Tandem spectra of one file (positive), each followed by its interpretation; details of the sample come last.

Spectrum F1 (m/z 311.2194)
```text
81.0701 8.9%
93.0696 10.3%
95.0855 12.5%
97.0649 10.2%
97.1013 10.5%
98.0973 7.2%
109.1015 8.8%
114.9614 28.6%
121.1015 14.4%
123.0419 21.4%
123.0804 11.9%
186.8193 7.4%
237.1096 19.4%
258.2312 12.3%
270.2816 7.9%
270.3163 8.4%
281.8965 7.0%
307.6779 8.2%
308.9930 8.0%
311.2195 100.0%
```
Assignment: Ion formula probably C16H32NaO4+. This scan alone may not settle the call. Eluted at 652 s.

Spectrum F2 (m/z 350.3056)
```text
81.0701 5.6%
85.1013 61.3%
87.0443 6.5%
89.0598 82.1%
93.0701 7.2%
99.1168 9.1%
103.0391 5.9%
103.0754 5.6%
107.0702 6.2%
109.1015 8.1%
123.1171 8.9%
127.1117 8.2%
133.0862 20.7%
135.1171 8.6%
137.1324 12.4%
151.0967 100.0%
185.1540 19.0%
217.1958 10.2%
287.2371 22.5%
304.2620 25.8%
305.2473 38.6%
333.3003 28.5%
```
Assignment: Ion formula probably C22H40NO2+. Eluted at 652 s.
Peak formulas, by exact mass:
- 81.0701 C6H9+
- 85.1013 C6H13+
- 87.0443 C4H7O2+
- 93.0701 C7H9+
- 99.1168 C7H15+
- 103.0754 C5H11O2+
- 109.1015 C8H13+
- 123.1171 C9H15+
- 127.1117 C8H15O+
- 135.1171 C10H15+
- 137.1324 C10H17+
- 185.1540 C11H21O2+ (C11H19N lost)
- 217.1958 C16H25+ (C6H15NO2 lost)
- 287.2371 C20H31O+ (C2H9NO lost)
- 305.2473 C20H33O2+ (C2H7N lost)

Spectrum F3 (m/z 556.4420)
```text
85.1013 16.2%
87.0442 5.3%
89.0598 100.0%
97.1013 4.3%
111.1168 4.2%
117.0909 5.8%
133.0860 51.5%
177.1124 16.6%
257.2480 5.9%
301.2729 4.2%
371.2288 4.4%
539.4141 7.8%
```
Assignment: [M+NH4]+ of C28H58O9; a weak lead is Octaethylene glycol monododecyl ether, CCCCCCCCCCCCOCCOCCOCCOCCOCCOCCOCCOCCO or something close to it. Class: Organooxygen compounds. Eluted at 652 s.
Peak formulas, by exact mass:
- 85.1013 C6H13+
- 87.0442 C4H7O2+
- 89.0598 C4H9O2+
- 97.1013 C7H13+
- 111.1168 C8H15+
- 117.0909 C6H13O2+
- 133.0860 C6H13O3+
- 177.1124 C8H17O4+
- 257.2480 C16H33O2+
- 371.2288 C16H35O9+ (C12H27N lost)
Candidates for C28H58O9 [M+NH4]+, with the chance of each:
- Octaethylene glycol monododecyl ether, CCCCCCCCCCCCOCCOCCOCCOCCOCCOCCOCCOCCO: 58%
- something else: 42%

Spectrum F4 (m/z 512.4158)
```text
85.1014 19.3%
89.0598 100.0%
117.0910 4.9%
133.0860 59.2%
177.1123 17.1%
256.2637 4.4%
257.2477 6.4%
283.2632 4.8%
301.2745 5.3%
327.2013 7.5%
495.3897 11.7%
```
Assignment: [M+NH4]+ of C26H54O8; probably Dodecylheptaglycol, CCCCCCCCCCCCOCCOCCOCCOCCOCCOCCOCCO or a near isomer. Class: Organooxygen compounds. Eluted at 653 s.
Peak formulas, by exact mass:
- 85.1014 C6H13+
- 89.0598 C4H9O2+
- 117.0910 C6H13O2+
- 133.0860 C6H13O3+
- 177.1123 C8H17O4+
- 256.2637 C16H34NO+
- 257.2477 C16H33O2+
- 327.2013 C14H31O8+ (C12H27N lost)
- 495.3897 C26H55O8+ (NH3 lost)
Candidates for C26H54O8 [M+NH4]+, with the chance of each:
- Dodecylheptaglycol, CCCCCCCCCCCCOCCOCCOCCOCCOCCOCCOCCO: 70%
- something else: 30%

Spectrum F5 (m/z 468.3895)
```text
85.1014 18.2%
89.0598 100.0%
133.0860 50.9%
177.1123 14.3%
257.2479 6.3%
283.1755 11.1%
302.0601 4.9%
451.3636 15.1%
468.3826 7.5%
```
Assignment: C24H54NO7+; most likely C24H50O7 as [M+NH4]+. No structure assigned. Class: Organooxygen compounds. Eluted at 654 s.
Peak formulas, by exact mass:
- 85.1014 C6H13+
- 257.2479 C16H33O2+
- 283.1755 C12H27O7+ (C12H27N lost)
- 451.3636 C24H51O7+ (NH3 lost)
Candidates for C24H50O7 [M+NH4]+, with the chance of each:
- Hexaethylene glycol monododecyl ether, CCCCCCCCCCCCOCCOCCOCCOCCOCCOCCO: 38%
- CCCCCCCCCCC(C)OCCOCCOCCOCCOCCOCCO (in silico): 5%
- something else: 57%

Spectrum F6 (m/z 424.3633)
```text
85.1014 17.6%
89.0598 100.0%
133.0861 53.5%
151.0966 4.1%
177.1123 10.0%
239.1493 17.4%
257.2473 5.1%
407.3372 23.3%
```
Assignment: [M+NH4]+ of C22H46O6; probably Laureth-5, CCCCCCCCCCCCOCCOCCOCCOCCOCCO or a near isomer. Class: Organooxygen compounds. Eluted at 655 s.
Peak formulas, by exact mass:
- 85.1014 C6H13+
- 151.0966 C6H15O4+
- 239.1493 C10H23O6+ (C12H27N lost)
- 407.3372 C22H47O6+ (NH3 lost)
Candidates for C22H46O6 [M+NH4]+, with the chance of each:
- Laureth-5, CCCCCCCCCCCCOCCOCCOCCOCCOCCO: 82%
- something else: 18%

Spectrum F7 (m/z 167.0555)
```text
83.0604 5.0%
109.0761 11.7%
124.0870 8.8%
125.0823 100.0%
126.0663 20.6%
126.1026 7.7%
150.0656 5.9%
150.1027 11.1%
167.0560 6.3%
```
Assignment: No annotation. Eluted at 655 s.

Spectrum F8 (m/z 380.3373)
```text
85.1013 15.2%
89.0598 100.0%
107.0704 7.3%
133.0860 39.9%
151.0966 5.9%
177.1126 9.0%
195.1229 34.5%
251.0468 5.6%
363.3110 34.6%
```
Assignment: [M+NH4]+ of C20H42O5; probably 3,6,9,12-Tetraoxatetracosan-1-ol, CCCCCCCCCCCCOCCOCCOCCOCCO or a near isomer. Class: Organooxygen compounds. Eluted at 656 s.
Peak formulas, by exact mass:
- 85.1013 C6H13+
- 107.0704 C4H11O3+
- 151.0966 C6H15O4+
- 195.1229 C8H19O5+ (C12H27N lost)
- 363.3110 C20H43O5+ (NH3 lost)
Candidates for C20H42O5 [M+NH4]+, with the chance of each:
- 3,6,9,12-Tetraoxatetracosan-1-ol, CCCCCCCCCCCCOCCOCCOCCOCCO: 83%
- 2-[2-[2-[2-(3-methylundecoxy)ethoxy]ethoxy]ethoxy]ethanol, CCCCCCCCC(C)CCOCCOCCOCCOCCO: 6%
- something else: 11%

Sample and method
Source given for the study: environmental samples
Instrument: Q Exactive
Extract: solid phase extraction (PPL), methanol
Material: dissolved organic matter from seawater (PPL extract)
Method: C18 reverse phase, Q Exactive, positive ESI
Title: Lab ETNP 2017 and 2018
